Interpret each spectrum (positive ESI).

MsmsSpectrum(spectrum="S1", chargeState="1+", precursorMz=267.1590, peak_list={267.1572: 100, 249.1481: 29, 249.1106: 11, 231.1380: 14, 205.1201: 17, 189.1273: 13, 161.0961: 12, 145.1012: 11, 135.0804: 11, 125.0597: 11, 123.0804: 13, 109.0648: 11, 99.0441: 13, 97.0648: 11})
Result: Neutral losses: H2O to 249.1481, 2 H2O to 231.1380. Fragments with one fitting formula: 135.0804 C9H11O+, 125.0597 C7H9O2+, 123.0804 C8H11O+, 109.0648 C7H9O+, 99.0441 C5H7O2+, 97.0648 C6H9O+. It comes off at 2.6 min.

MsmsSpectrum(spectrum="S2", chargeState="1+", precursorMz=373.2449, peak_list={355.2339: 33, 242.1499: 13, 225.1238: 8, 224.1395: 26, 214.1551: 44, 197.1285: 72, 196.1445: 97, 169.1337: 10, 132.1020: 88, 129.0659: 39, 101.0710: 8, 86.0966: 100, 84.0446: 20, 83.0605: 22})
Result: [M+H]+ of C17H32N4O5; a weak lead is Gln-Leu-Ile, CCC(C)C(NC(=O)C(CC(C)C)NC(=O)C(N)CCC(N)=O)C(=O)O or something close to it. Class: Carboxylic acids and derivatives. Confidence 0.52. It comes off at 2.6 min.
Chance of each structure for C17H32N4O5 [M+H]+: Gln-Ile-Leu, CCC(C)C(NC(=O)C(N)CCC(N)=O)C(=O)NC(CC(C)C)C(=O)O, p=0.13; Gln-Leu-Leu, CC(C)CC(NC(=O)C(CC(C)C)NC(=O)C(N)CCC(N)=O)C(=O)O, p=0.12; Gln-Leu-Ile, CCC(C)C(NC(=O)C(CC(C)C)NC(=O)C(N)CCC(N)=O)C(=O)O, p=0.08; Gln-Ile-Ile, CCC(C)C(NC(=O)C(NC(=O)C(N)CCC(N)=O)C(C)CC)C(=O)O, p=0.06; other, p=0.61
Fragment ions: 355.2339 = C17H31N4O4+ (loss of H2O); 242.1499 = C11H20N3O3+; 225.1238 = C11H17N2O3+; 224.1395 = C11H18N3O2+; 214.1551 = C10H20N3O2+; 197.1285 = C10H17N2O2+; 196.1445 = C10H18N3O+; 169.1337 = C9H17N2O+; 132.1020 = C6H14NO2+; 129.0659 = C5H9N2O2+; 101.0710 = C4H9N2O+; 86.0966 = C5H12N+; 84.0446 = C4H6NO+; 83.0605 = C4H7N2+

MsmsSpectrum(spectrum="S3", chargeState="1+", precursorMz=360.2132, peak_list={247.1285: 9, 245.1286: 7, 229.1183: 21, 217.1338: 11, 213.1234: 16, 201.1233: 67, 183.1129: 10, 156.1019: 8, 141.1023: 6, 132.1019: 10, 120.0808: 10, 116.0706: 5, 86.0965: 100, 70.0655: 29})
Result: [M+H]+ of C16H29N3O6; a weak lead is Leu-Asp-Ile, CCC(C)C(NC(=O)C(CC(=O)O)NC(=O)C(N)CC(C)C)C(=O)O or something close to it. Confidence 0.51. It comes off at 2.7 min.
Chance of each structure for C16H29N3O6 [M+H]+: Ile-Asp-Ile, CCC(C)C(N)C(=O)NC(CC(=O)O)C(=O)NC(C(=O)O)C(C)CC, p=0.13; Leu-Asp-Ile, CCC(C)C(NC(=O)C(CC(=O)O)NC(=O)C(N)CC(C)C)C(=O)O, p=0.08; Ile-Asp-Leu, CCC(C)C(N)C(=O)NC(CC(=O)O)C(=O)NC(CC(C)C)C(=O)O, p=0.06; Leu-Asp-Leu, CC(C)CC(N)C(=O)NC(CC(=O)O)C(=O)NC(CC(C)C)C(=O)O, p=0.06; other, p=0.67
Fragment ions: 247.1285 = C10H19N2O5+; 245.1286 = C14H17N2O2+; 229.1183 = C10H17N2O4+; 217.1338 = C13H17N2O+; 213.1234 = C10H17N2O3+; 201.1233 = C9H17N2O3+; 183.1129 = C9H15N2O2+; 156.1019 = C8H14NO2+; 141.1023 = C7H13N2O+; 132.1019 = C6H14NO2+; 120.0808 = C8H10N+; 116.0706 = C5H10NO2+; 86.0965 = C5H12N+; 70.0655 = C4H8N+

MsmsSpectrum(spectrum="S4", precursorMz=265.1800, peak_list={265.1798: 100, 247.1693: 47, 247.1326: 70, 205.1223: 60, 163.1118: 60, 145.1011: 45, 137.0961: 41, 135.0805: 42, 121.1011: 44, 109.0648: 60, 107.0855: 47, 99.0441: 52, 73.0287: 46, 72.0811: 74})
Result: The ion is C16H25O3+. Confidence 0.99. It comes off at 3.1 min.
Fragment ions: 265.1798 = C16H25O3+ precursor; 247.1693 = C16H23O2+ (loss of H2O); 205.1223 = C13H17O2+ (loss of C3H8O); 163.1118 = C11H15O+; 137.0961 = C9H13O+; 135.0805 = C9H11O+; 109.0648 = C7H9O+; 107.0855 = C8H11+; 99.0441 = C5H7O2+; 73.0287 = C3H5O2+

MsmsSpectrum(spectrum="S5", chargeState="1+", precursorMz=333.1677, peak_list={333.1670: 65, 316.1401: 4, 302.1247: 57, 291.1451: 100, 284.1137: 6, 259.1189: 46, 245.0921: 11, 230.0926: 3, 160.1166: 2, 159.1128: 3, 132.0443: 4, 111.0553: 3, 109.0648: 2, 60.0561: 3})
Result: Best ion formula, uncertain: C15H21N6O3+. Confidence 0.71. It comes off at 2.9 min.
Fragment ions: 333.1670 = C15H21N6O3+ precursor; 316.1401 = C15H18N5O3+ (loss of NH3); 302.1247 = C14H16N5O3+ (loss of CH5N); 291.1451 = C14H19N4O3+ (loss of CH2N2); 284.1137 = C14H14N5O2+ (loss of CH7NO); 259.1189 = C13H15N4O2+ (loss of C2H6N2O); 245.0921 = C13H13N2O3+ (loss of C2H8N4); 132.0443 = C8H6NO+

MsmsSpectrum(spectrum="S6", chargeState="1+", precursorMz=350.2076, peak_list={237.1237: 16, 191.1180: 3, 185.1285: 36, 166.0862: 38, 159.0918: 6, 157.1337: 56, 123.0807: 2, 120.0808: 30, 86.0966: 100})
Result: Likely Ile-Ala-Phe, CCC(C)C(N)C(=O)NC(C)C(=O)NC(Cc1ccccc1)C(=O)O or a close isomer (C18H27N3O4, [M+H]+). Class: Polypeptides. Confidence 0.73. It comes off at 3.0 min.
Chance of each structure for C18H27N3O4 [M+H]+: Ile-Ala-Phe, CCC(C)C(N)C(=O)NC(C)C(=O)NC(Cc1ccccc1)C(=O)O, p=0.73; Leu-Ala-Phe, CC(C)CC(N)C(=O)NC(C)C(=O)NC(Cc1ccccc1)C(=O)O, p=0.06; other, p=0.21
Fragment ions: 237.1237 = C12H17N2O3+; 185.1285 = C9H17N2O2+; 166.0862 = C9H12NO2+; 159.0918 = C10H11N2+; 157.1337 = C8H17N2O+; 120.0808 = C8H10N+; 86.0966 = C5H12N+

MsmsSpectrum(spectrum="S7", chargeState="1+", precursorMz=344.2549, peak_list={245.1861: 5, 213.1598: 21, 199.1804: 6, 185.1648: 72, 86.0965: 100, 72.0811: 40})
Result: [M+H]+ of C17H33N3O4; a weak lead is Val-Leu-Ile, CCC(C)C(NC(=O)C(CC(C)C)NC(=O)C(N)C(C)C)C(=O)O or something close to it. Class: Polypeptides. Confidence 0.52. It comes off at 2.8 min.
Chance of each structure for C17H33N3O4 [M+H]+: Val-Ile-Ile, CCC(C)C(NC(=O)C(NC(=O)C(N)C(C)C)C(C)CC)C(=O)O, p=0.06; Val-Ile-Leu, CCC(C)C(NC(=O)C(N)C(C)C)C(=O)NC(CC(C)C)C(=O)O, p=0.04; Val-Leu-Ile, CCC(C)C(NC(=O)C(CC(C)C)NC(=O)C(N)C(C)C)C(=O)O, p=0.03; other, p=0.87
Fragment ions: 245.1861 = C12H25N2O3+ (loss of C5H9NO); 213.1598 = C11H21N2O2+; 199.1804 = C11H23N2O+; 185.1648 = C10H21N2O+; 86.0965 = C5H12N+; 72.0811 = C4H10N+

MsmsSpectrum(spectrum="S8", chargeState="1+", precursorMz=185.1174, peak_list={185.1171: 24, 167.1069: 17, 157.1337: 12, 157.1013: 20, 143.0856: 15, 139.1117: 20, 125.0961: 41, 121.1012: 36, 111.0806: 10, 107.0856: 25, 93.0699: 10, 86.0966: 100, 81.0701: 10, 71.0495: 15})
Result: Neutral losses: H2O to 167.1069, CH2O2 to 139.1117, C2H4O2 to 125.0961. Fragments with one fitting formula: 167.1069 C10H15O2+, 139.1117 C9H15O+, 125.0961 C8H13O+, 111.0806 C7H11O+, 107.0856 C8H11+, 93.0699 C7H9+, 81.0701 C6H9+, 71.0495 C4H7O+. It comes off at 2.6 min.

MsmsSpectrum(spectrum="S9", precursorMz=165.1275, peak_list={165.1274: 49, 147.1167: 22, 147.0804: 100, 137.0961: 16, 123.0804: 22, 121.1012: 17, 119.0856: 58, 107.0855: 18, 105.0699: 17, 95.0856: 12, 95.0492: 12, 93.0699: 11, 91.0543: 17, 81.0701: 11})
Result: The ion is C11H17O+. Confidence 1.00. It comes off at 2.6 min.
Fragment ions: 165.1274 = C11H17O+ precursor; 137.0961 = C9H13O+ (loss of C2H4); 123.0804 = C8H11O+ (loss of C3H6); 119.0856 = C9H11+ (loss of C2H6O); 107.0855 = C8H11+ (loss of C3H6O); 105.0699 = C8H9+ (loss of C3H8O); 95.0856 = C7H11+ (loss of C4H6O); 95.0492 = C6H7O+ (loss of C5H10); 93.0699 = C7H9+ (loss of C4H8O); 91.0543 = C7H7+ (loss of C4H10O); 81.0701 = C6H9+ (loss of C5H8O)

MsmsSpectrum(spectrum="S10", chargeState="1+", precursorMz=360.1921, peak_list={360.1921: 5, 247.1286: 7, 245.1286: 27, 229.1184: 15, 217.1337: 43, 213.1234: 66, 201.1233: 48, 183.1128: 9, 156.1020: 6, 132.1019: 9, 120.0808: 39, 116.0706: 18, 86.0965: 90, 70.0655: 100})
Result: Likely Phe-Pro-Pro, NC(Cc1ccccc1)C(=O)N1CCCC1C(=O)N1CCCC1C(=O)O or a close isomer (C19H25N3O4, [M+H]+). Class: Polypeptides. Confidence 0.72. It comes off at 2.7 min.
Chance of each structure for C19H25N3O4 [M+H]+: Phe-Pro-Pro, NC(Cc1ccccc1)C(=O)N1CCCC1C(=O)N1CCCC1C(=O)O, p=0.72; other, p=0.28
Fragment ions: 360.1921 = C19H26N3O4+ precursor; 245.1286 = C14H17N2O2+; 229.1184 = C10H17N2O4+; 217.1337 = C13H17N2O+; 213.1234 = C10H17N2O3+; 201.1233 = C9H17N2O3+; 183.1128 = C9H15N2O2+; 156.1020 = C8H14NO2+; 132.1019 = C6H14NO2+; 120.0808 = C8H10N+; 116.0706 = C5H10NO2+; 86.0965 = C5H12N+; 70.0655 = C4H8N+

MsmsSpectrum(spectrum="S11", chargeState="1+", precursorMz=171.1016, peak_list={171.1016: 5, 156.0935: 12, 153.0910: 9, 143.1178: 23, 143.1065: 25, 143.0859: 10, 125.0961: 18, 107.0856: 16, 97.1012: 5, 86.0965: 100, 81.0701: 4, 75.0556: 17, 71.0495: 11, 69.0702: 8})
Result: Neutral losses: CO to 143.1065, CH2O2 to 125.0961, CH2O2 + H2O to 107.0856. Fragments with one fitting formula: 153.0910 C9H13O2+, 143.1065 C8H15O2+, 125.0961 C8H13O+, 107.0856 C8H11+, 97.1012 C7H13+, 71.0495 C4H7O+, 69.0702 C5H9+. It comes off at 2.7 min.

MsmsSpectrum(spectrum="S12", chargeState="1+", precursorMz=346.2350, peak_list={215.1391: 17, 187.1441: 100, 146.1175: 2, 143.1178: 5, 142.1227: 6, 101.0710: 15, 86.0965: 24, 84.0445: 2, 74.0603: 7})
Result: [M+H]+ of C16H31N3O5; a weak lead is Thr-Leu-Ile, CCC(C)C(NC(=O)C(CC(C)C)NC(=O)C(N)C(C)O)C(=O)O or something close to it. Class: Polypeptides. Confidence 0.52. It comes off at 2.5 min.
Chance of each structure for C16H31N3O5 [M+H]+: Thr-Ile-Ile, CCC(C)C(NC(=O)C(NC(=O)C(N)C(C)O)C(C)CC)C(=O)O, p=0.13; Thr-Ile-Leu, CCC(C)C(NC(=O)C(N)C(C)O)C(=O)NC(CC(C)C)C(=O)O, p=0.07; Thr-Leu-Ile, CCC(C)C(NC(=O)C(CC(C)C)NC(=O)C(N)C(C)O)C(=O)O, p=0.05; other, p=0.75
Fragment ions: 215.1391 = C10H19N2O3+; 187.1441 = C9H19N2O2+; 143.1178 = C7H15N2O+; 142.1227 = C8H16NO+; 101.0710 = C4H9N2O+; 86.0965 = C5H12N+; 74.0603 = C3H8NO+

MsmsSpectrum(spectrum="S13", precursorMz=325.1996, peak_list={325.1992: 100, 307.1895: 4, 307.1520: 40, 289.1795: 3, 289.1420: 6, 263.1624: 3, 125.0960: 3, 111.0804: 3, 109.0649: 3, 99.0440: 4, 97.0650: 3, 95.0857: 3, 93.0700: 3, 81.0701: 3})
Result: Neutral losses: H2O to 307.1895. Fragments with one fitting formula: 125.0960 C8H13O+, 111.0804 C7H11O+, 109.0649 C7H9O+, 99.0440 C5H7O2+, 97.0650 C6H9O+, 95.0857 C7H11+, 93.0700 C7H9+, 81.0701 C6H9+. It comes off at 3.0 min.

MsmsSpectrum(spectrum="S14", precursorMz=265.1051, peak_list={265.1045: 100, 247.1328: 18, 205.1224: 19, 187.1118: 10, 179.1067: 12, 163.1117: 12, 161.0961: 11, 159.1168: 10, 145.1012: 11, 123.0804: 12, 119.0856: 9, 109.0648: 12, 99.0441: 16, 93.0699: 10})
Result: C12H18NaO5+; most likely C12H18O5 as [M+Na]+. No structure assigned. Confidence 0.80. It comes off at 2.9 min.
Fragment ions: 265.1045 = C12H18NaO5+ precursor; 179.1067 = C11H15O2+ (loss of CH3NaO3); 163.1117 = C11H15O+; 161.0961 = C11H13O+; 123.0804 = C8H11O+; 119.0856 = C9H11+; 109.0648 = C7H9O+; 99.0441 = C5H7O2+; 93.0699 = C7H9+

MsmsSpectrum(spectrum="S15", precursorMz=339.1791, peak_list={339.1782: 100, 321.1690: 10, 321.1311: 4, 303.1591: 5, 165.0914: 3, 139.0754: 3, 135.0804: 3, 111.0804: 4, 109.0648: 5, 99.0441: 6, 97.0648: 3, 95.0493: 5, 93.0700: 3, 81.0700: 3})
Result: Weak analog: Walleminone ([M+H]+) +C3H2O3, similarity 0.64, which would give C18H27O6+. Formula candidates: C12H28N4O5P+ (score 0.12, explains 89%). Neutral losses: H2O to 321.1690, 2 H2O to 303.1591. Fragments with one fitting formula: 165.0914 C10H13O2+, 139.0754 C8H11O2+, 135.0804 C9H11O+, 111.0804 C7H11O+, 109.0648 C7H9O+, 99.0441 C5H7O2+, 97.0648 C6H9O+, 95.0493 C6H7O+, 93.0700 C7H9+, 81.0700 C6H9+. It comes off at 2.8 min.

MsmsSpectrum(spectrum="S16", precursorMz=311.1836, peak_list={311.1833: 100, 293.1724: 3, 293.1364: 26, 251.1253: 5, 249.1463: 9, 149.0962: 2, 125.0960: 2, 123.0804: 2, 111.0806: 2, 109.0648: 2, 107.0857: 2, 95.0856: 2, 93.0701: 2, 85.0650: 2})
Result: Best ion formula, uncertain: C15H28NaO5+. This scan alone may not settle the call. It comes off at 2.8 min.

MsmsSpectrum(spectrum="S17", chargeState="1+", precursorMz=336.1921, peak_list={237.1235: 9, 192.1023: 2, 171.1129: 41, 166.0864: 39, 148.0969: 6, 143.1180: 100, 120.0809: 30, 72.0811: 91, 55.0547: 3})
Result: [M+H]+ of C17H25N3O4; a weak lead is Ala-Val-Phe, CC(N)C(=O)NC(C(=O)NC(Cc1ccccc1)C(=O)O)C(C)C or something close to it. Class: Polypeptides. Confidence 0.53. It comes off at 2.6 min.
Chance of each structure for C17H25N3O4 [M+H]+: Ala-Val-Phe, CC(N)C(=O)NC(C(=O)NC(Cc1ccccc1)C(=O)O)C(C)C, p=0.25; Val-Ala-Phe, CC(NC(=O)C(N)C(C)C)C(=O)NC(Cc1ccccc1)C(=O)O, p=0.07; other, p=0.68
Fragment ions: 237.1235 = C12H17N2O3+ (loss of C5H9NO); 171.1129 = C8H15N2O2+; 166.0864 = C9H12NO2+; 148.0969 = C6H14NO3+; 143.1180 = C7H15N2O+; 120.0809 = C8H10N+; 72.0811 = C4H10N+

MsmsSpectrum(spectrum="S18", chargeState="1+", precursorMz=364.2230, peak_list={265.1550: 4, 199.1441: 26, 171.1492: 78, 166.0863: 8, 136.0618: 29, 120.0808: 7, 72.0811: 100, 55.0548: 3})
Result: Likely Val-Val-Phe, CC(C)C(N)C(=O)NC(C(=O)NC(Cc1ccccc1)C(=O)O)C(C)C or a close isomer (C19H29N3O4, [M+H]+). Class: Polypeptides. Confidence 0.75. It comes off at 2.8 min.
Chance of each structure for C19H29N3O4 [M+H]+: Val-Val-Phe, CC(C)C(N)C(=O)NC(C(=O)NC(Cc1ccccc1)C(=O)O)C(C)C, p=0.75; other, p=0.25
Fragment ions: 199.1441 = C10H19N2O2+; 171.1492 = C9H19N2O+; 166.0863 = C9H12NO2+; 120.0808 = C8H10N+; 72.0811 = C4H10N+

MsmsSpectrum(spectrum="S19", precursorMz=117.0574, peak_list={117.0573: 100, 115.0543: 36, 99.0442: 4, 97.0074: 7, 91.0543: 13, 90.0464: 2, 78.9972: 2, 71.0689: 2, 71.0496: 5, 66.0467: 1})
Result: Unassigned. It comes off at 3.0 min.

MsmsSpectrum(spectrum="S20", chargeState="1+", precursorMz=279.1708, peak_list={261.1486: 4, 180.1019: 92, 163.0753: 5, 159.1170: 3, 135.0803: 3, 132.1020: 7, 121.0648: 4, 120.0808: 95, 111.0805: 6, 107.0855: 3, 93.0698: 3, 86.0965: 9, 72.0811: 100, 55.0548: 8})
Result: [M+H]+ of C15H22N2O3; a weak lead is COC(=O)C(Cc1ccccc1)NC(=O)C(N)C(C)C or something close to it. Class: Carboxylic acids and derivatives. Confidence 0.58. It comes off at 3.0 min.
Chance of each structure for C15H22N2O3 [M+H]+: COC(=O)C(Cc1ccccc1)NC(=O)C(N)C(C)C, p=0.58; methyl 2-(2-aminopentanoylamino)-3-phenylpropanoate, CCCC(N)C(=O)NC(Cc1ccccc1)C(=O)OC, p=0.08; other, p=0.34
Fragment ions: 180.1019 = C10H14NO2+ (loss of C5H9NO); 163.0753 = C10H11O2+; 132.1020 = C6H14NO2+; 120.0808 = C8H10N+; 111.0805 = C7H11O+; 86.0965 = C5H12N+; 72.0811 = C4H10N+; 55.0548 = C4H7+

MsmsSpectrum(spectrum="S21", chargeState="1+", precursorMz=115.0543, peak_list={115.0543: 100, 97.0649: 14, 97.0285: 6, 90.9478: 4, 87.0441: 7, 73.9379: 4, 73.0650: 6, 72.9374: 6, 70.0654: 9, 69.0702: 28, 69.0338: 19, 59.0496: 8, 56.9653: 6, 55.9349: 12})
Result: Reads as inorganic or metal-containing ion. This scan alone may not settle the call. Confidence 0.78. It comes off at 2.6 min.

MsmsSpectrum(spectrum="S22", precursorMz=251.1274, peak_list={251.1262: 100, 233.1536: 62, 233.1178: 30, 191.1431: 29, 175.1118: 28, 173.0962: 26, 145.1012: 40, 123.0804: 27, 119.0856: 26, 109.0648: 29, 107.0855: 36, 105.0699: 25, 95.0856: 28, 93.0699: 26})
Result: Neutral losses: H2O to 233.1178, C5H8O4 to 119.0856, C6H10O4 to 105.0699. Fragments with one fitting formula: 123.0804 C8H11O+, 119.0856 C9H11+, 109.0648 C7H9O+, 107.0855 C8H11+, 105.0699 C8H9+, 95.0856 C7H11+, 93.0699 C7H9+. It comes off at 2.9 min.

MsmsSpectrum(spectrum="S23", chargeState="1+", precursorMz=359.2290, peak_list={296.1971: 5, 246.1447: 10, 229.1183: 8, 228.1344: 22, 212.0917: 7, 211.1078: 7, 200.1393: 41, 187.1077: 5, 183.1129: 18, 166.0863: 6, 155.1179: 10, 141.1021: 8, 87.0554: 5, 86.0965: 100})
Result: [M+H]+ of C16H30N4O5; a weak lead is Leu-Asn-Ile, CCC(C)C(NC(=O)C(CC(N)=O)NC(=O)C(N)CC(C)C)C(=O)O or something close to it. Confidence 0.52. It comes off at 2.7 min.
Chance of each structure for C16H30N4O5 [M+H]+: Leu-Asn-Ile, CCC(C)C(NC(=O)C(CC(N)=O)NC(=O)C(N)CC(C)C)C(=O)O, p=0.16; Ile-Asn-Ile, CCC(C)C(N)C(=O)NC(CC(N)=O)C(=O)NC(C(=O)O)C(C)CC, p=0.12; Ile-Asn-Leu, CCC(C)C(N)C(=O)NC(CC(N)=O)C(=O)NC(CC(C)C)C(=O)O, p=0.07; Leu-Asn-Leu, CC(C)CC(N)C(=O)NC(CC(N)=O)C(=O)NC(CC(C)C)C(=O)O, p=0.06; other, p=0.59
Fragment ions: 296.1971 = C15H26N3O3+ (loss of CH5NO2); 246.1447 = C10H20N3O4+; 229.1183 = C10H17N2O4+; 228.1344 = C10H18N3O3+; 212.0917 = C10H14NO4+; 211.1078 = C10H15N2O3+; 200.1393 = C9H18N3O2+; 187.1077 = C8H15N2O3+; 183.1129 = C9H15N2O2+; 166.0863 = C9H12NO2+; 155.1179 = C8H15N2O+; 141.1021 = C7H13N2O+; 87.0554 = C3H7N2O+; 86.0965 = C5H12N+

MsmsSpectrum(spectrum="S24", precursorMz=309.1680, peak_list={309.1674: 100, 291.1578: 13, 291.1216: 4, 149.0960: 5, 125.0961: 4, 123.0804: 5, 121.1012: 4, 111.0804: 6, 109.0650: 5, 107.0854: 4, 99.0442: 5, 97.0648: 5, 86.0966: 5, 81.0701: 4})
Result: Neutral losses: H2O to 291.1578. Fragments with one fitting formula: 149.0960 C10H13O+, 125.0961 C8H13O+, 123.0804 C8H11O+, 111.0804 C7H11O+, 109.0650 C7H9O+, 107.0854 C8H11+, 99.0442 C5H7O2+, 97.0648 C6H9O+, 86.0966 C5H12N+, 81.0701 C6H9+. Often a marker: 86.0966 (leucine or isoleucine immonium); isomers are possible. It comes off at 2.8 min.

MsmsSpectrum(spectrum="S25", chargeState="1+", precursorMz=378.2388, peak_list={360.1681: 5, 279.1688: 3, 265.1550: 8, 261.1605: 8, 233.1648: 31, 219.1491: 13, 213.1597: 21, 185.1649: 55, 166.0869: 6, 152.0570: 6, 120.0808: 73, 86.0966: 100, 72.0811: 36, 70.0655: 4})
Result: [M+H]+ of C20H31N3O4; a weak lead is Val-Ile-Phe, CCC(C)C(NC(=O)C(N)C(C)C)C(=O)NC(Cc1ccccc1)C(=O)O or something close to it. Class: Polypeptides. Confidence 0.52. It comes off at 3.1 min.
Chance of each structure for C20H31N3O4 [M+H]+: Val-Leu-Phe, CC(C)CC(NC(=O)C(N)C(C)C)C(=O)NC(Cc1ccccc1)C(=O)O, p=0.19; Val-Ile-Phe, CCC(C)C(NC(=O)C(N)C(C)C)C(=O)NC(Cc1ccccc1)C(=O)O, p=0.08; other, p=0.73
Fragment ions: 265.1550 = C14H21N2O3+; 261.1605 = C15H21N2O2+; 233.1648 = C14H21N2O+; 219.1491 = C13H19N2O+; 213.1597 = C11H21N2O2+; 185.1649 = C10H21N2O+; 166.0869 = C9H12NO2+; 120.0808 = C8H10N+; 86.0966 = C5H12N+; 72.0811 = C4H10N+; 70.0655 = C4H8N+

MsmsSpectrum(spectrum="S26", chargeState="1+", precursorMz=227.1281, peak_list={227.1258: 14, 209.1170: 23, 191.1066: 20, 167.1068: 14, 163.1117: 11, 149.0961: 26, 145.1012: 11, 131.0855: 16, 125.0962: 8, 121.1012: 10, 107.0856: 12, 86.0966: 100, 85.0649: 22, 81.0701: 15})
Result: Neutral losses: H2O to 209.1170, 2 H2O to 191.1066, C2H4O2 to 167.1068, C6H10O4 to 81.0701. Fragments with one fitting formula: 167.1068 C10H15O2+, 163.1117 C11H15O+, 149.0961 C10H13O+, 125.0962 C8H13O+, 107.0856 C8H11+, 86.0966 C5H12N+, 85.0649 C5H9O+, 81.0701 C6H9+. Often a marker: 86.0966 (leucine or isoleucine immonium); isomers are possible. It comes off at 2.6 min.

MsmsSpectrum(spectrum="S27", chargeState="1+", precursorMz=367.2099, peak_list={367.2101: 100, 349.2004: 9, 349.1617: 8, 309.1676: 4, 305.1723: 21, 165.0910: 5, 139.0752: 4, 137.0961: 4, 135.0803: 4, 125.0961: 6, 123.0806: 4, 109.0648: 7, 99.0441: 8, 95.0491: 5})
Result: C18H32NaO6+; most likely C18H32O6 as [M+Na]+. No structure assigned. This scan alone may not settle the call. Confidence 0.74. It comes off at 3.1 min.
Chance of each structure for C18H32O6 [M+Na]+: delta14-9-PhytoF, CCC(O)C=CC(O)C1CC(O)C(CCCCCCCC(=O)O)O1, p=0.10; delta10-13-PhytoF, CCC1OC(C(O)C=CC(O)CCCCCCCC(=O)O)CC1O, p=0.04; delta14-10-PhytoF, CCC(O)C=CC1OC(C(O)CCCCCCCC(=O)O)CC1O, p=0.04; FA 18:2+4O, CCC(O)C1CC(O)C(C=CC(O)CCCCCCCC(=O)O)O1, p=0.04; CCC(O)C1CC(O)C(CC=CCC(O)CCCCCC(=O)O)O1, p=0.03; other, p=0.75
Fragment ions: 367.2101 = C18H32NaO6+ precursor; 309.1676 = C15H26NaO5+ (loss of C3H6O); 305.1723 = C16H26NaO4+ (loss of C2H6O2); 165.0910 = C10H13O2+; 139.0752 = C8H11O2+; 137.0961 = C9H13O+; 135.0803 = C9H11O+; 125.0961 = C8H13O+; 123.0806 = C8H11O+; 109.0648 = C7H9O+; 99.0441 = C5H7O2+; 95.0491 = C6H7O+

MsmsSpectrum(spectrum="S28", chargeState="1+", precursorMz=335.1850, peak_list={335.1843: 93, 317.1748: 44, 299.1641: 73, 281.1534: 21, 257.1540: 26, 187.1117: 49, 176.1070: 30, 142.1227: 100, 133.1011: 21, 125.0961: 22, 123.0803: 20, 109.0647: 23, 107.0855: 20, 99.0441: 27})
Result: Neutral losses: H2O to 317.1748, 2 H2O to 299.1641, 3 H2O to 281.1534. Fragments with one fitting formula: 142.1227 C8H16NO+, 125.0961 C8H13O+, 123.0803 C8H11O+, 109.0647 C7H9O+, 107.0855 C8H11+, 99.0441 C5H7O2+. It comes off at 2.9 min.

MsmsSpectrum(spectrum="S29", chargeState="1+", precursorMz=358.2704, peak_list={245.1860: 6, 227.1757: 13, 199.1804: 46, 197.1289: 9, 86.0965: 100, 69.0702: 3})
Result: C18H36N3O4+; most likely C18H35N3O4 as [M+H]+. No structure assigned. Confidence 0.98. It comes off at 3.1 min.
Chance of each structure for C18H35N3O4 [M+H]+: Leu-leu-leu, CC(C)CC(N)C(=O)NC(CC(C)C)C(=O)NC(CC(C)C)C(=O)O, p=0.15; Ile-Ile-Ile, CCC(C)C(N)C(=O)NC(C(=O)NC(C(=O)O)C(C)CC)C(C)CC, p=0.04; other, p=0.81
Fragment ions: 245.1860 = C12H25N2O3+; 227.1757 = C12H23N2O2+; 199.1804 = C11H23N2O+; 197.1289 = C10H17N2O2+; 86.0965 = C5H12N+

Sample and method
Source given for the study: environmental samples
Instrument: Q Exactive
Method: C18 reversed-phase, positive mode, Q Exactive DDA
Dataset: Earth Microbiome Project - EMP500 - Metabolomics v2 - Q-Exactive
